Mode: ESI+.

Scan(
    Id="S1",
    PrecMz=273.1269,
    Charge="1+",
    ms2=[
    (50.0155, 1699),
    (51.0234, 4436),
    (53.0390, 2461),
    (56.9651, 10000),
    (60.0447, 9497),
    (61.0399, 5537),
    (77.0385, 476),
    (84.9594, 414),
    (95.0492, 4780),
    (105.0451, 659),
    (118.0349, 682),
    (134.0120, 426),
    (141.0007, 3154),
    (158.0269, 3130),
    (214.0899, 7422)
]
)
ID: By mass alone: 95.0492 C6H7O+, 60.0447 C2H6NO+, 53.0390 C4H5+, 51.0234 C4H3+. Elutes at 1.4 min.

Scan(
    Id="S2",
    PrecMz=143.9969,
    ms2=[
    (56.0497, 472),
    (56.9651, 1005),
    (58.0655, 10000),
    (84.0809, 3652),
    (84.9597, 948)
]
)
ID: No confident match or formula. Elutes at 1.4 min.

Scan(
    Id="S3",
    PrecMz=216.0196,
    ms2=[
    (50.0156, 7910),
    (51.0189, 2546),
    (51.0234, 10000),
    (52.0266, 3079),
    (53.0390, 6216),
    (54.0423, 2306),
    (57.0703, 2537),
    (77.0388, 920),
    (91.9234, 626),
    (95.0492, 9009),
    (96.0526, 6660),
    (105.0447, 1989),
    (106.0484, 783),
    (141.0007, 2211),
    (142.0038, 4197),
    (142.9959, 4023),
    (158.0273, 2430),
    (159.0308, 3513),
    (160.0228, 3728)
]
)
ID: By mass alone: 77.0388 C6H5+, 51.0234 C4H3+. Elutes at 1.4 min.

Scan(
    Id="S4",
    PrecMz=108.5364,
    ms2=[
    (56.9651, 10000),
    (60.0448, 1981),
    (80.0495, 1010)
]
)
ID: Unassigned. Elutes at 1.4 min.

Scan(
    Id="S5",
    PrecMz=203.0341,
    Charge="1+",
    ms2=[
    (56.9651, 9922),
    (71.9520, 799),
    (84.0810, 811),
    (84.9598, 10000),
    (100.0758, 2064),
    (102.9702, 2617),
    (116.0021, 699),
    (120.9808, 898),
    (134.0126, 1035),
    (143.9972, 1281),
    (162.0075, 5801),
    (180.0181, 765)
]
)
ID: Reads as calcium adduct ion (CaC5H11N2O4+). Estimated probability 0.92. Elutes at 1.4 min.

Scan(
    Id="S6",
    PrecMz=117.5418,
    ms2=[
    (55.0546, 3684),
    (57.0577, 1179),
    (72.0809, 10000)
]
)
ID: Unassigned. Elutes at 1.4 min.

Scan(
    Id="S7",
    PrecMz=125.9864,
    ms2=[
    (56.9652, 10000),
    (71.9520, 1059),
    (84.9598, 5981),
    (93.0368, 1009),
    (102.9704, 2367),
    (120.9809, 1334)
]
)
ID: Reads as inorganic or metal-containing ion. Estimated probability 0.80. Elutes at 1.4 min.

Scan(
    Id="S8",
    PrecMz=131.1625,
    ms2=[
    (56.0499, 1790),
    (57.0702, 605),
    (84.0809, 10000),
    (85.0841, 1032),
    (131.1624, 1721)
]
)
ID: No annotation. Elutes at 1.4 min.

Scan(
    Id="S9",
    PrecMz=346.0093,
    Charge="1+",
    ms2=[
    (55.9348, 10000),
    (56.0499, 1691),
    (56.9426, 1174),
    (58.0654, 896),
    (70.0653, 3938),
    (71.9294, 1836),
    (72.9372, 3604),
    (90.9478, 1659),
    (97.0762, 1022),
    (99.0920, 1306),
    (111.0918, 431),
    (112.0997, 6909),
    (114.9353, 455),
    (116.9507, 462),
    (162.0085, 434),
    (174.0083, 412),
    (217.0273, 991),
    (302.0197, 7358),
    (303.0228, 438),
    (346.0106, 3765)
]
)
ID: Reads as iron adduct ion (FeC10H14N2O8+). Estimated probability 0.52. Elutes at 1.4 min.

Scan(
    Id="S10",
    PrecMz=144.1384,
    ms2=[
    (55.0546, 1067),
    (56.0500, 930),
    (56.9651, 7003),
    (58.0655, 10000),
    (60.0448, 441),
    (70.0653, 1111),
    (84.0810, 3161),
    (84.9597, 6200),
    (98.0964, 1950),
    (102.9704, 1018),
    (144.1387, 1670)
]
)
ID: Ion formula probably C8H18NO+. This spectrum alone may not be enough to confirm it. Estimated probability 0.74. Elutes at 1.4 min.
Assigned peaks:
  55.0546 C4H7+
  56.0500 C3H6N+
  58.0655 C3H8N+
  60.0448 C2H6NO+
  70.0653 C4H8N+
  84.0810 C5H10N+
  98.0964 C6H12N+
  144.1387 C8H18NO+ precursor

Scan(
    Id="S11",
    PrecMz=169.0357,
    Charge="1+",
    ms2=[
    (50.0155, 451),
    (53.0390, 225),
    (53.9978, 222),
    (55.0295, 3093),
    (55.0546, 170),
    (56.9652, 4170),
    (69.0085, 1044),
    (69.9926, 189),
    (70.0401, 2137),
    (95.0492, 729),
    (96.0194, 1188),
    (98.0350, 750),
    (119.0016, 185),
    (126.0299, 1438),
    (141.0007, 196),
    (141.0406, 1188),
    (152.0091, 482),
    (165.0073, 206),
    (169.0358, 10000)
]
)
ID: Ion formula C5H5N4O3+; adduct and structure open. Likely class: Imidazopyrimidines. Estimated probability 1.00. Elutes at 1.4 min.
Assigned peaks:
  53.9978 C2NO+
  55.0295 C2H3N2+
  69.0085 C2HN2O+
  69.9926 C2NO2+
  96.0194 C3H2N3O+
  98.0350 C3H4N3O+
  126.0299 C4H4N3O2+
  141.0406 C4H5N4O2+
  169.0358 C5H5N4O3+ precursor

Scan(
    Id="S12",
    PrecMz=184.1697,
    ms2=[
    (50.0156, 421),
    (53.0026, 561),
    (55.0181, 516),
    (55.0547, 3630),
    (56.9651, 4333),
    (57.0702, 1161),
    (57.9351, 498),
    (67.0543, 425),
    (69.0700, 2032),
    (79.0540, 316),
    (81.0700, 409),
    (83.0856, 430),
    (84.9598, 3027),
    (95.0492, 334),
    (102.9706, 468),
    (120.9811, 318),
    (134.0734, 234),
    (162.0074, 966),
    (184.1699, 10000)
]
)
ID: Ion formula probably C11H22NO+. Elutes at 1.4 min.

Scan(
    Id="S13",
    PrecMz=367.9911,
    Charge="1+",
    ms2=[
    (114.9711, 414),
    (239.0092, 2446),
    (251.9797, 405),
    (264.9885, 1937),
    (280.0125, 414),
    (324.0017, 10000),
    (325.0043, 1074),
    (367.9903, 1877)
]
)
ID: Reads as iron adduct ion (FeC9H14NO11+). Estimated probability 0.80. Elutes at 1.4 min.

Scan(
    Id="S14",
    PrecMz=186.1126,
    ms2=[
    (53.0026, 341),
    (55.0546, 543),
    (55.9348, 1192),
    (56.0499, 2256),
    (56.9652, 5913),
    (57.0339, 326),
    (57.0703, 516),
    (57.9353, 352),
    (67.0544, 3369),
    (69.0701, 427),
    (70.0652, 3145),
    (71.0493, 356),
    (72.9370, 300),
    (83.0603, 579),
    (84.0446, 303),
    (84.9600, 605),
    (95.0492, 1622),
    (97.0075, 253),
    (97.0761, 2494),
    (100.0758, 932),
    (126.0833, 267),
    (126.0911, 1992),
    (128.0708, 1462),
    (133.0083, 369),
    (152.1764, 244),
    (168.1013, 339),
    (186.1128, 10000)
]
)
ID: Ion formula probably C9H16NO3+. Another ion of the same compound would help confirm this. Estimated probability 0.89. Elutes at 1.4 min.
Assigned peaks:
  53.0026 C3HO+
  55.0546 C4H7+
  56.0499 C3H6N+
  57.0339 C3H5O+
  57.0703 C4H9+
  67.0544 C5H7+
  69.0701 C5H9+
  70.0652 C4H8N+
  71.0493 C4H7O+
  84.0446 C4H6NO+
  95.0492 C6H7O+
  100.0758 C5H10NO+
  126.0911 C7H12NO+
  128.0708 C6H10NO2+
  168.1013 C9H14NO2+
  186.1128 C9H16NO3+ precursor

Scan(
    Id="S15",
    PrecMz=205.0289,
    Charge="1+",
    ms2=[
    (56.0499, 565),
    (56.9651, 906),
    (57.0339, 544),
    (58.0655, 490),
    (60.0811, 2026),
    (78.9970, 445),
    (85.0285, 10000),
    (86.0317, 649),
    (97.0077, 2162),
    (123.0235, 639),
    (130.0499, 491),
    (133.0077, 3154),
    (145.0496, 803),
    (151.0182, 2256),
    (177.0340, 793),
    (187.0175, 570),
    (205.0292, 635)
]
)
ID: By mass alone: 85.0285 C4H5O2+, 57.0339 C3H5O+, 56.0499 C3H6N+. Commonly read as 85.0285 (the acylcarnitine marker), though other structures fit. Elutes at 1.5 min.

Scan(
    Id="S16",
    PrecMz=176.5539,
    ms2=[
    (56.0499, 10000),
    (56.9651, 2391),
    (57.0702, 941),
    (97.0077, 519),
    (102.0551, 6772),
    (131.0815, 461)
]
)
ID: No confident match or formula. Elutes at 1.5 min.

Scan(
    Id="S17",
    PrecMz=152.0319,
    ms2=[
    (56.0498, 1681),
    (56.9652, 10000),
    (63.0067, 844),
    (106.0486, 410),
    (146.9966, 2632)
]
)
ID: Ion formula probably C5H7NNaO3+. Another ion of the same compound would help confirm this. Much of the strong signal is not assigned to this ion. Elutes at 1.5 min.

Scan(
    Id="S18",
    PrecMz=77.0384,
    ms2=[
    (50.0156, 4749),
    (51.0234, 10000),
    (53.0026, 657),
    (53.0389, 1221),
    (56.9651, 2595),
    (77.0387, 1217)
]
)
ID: [M+H-H2O]+ of C6H6O; best candidate, uncertain: Phenol, Oc1ccccc1. Estimated probability 0.68. Elutes at 1.5 min.
Ranked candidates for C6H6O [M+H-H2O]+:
  Phenol, Oc1ccccc1 68%
  not listed 32%
Assigned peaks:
  50.0156 C4H2+•
  51.0234 C4H3+
  77.0387 C6H5+ precursor

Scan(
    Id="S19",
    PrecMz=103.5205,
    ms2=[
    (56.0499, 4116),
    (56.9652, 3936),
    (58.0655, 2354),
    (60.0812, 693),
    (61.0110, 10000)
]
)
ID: No confident match or formula. Elutes at 1.5 min.

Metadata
Species: Homo sapiens
Mass spectrometer: Q Exactive
Clinical group: first episode psychosis
Material: plasma
Title: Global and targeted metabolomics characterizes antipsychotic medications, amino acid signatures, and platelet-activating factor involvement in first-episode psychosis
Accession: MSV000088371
